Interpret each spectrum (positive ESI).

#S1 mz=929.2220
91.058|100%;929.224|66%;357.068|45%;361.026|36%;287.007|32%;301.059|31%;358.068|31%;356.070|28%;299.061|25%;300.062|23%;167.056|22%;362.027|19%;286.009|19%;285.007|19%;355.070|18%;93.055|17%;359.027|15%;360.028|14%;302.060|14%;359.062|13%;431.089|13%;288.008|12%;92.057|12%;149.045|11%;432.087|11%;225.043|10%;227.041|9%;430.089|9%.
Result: No confident match or formula. Retention 12.7 min.

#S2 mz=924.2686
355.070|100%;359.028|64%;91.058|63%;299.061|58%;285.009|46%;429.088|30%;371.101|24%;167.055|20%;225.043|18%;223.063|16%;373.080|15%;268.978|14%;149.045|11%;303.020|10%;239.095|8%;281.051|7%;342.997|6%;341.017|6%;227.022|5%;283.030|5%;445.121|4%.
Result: Likely siloxane background ion. (p = 0.95). Retention 12.7 min.

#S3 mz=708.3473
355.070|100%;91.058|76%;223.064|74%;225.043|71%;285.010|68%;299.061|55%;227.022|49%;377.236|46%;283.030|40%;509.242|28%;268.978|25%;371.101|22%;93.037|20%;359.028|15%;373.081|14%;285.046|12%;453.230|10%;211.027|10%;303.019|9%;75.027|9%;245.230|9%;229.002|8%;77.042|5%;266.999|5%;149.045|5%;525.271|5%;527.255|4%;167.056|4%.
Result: Likely siloxane background ion. (p = 0.95). Retention 12.8 min.

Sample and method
Instrument: Q Exactive
Sample metadata: method: C18 reverse phase, Q Exactive; run type: blank
Study: DOM samples from Aruba 2019
Tags: dissolved organic matter
Repository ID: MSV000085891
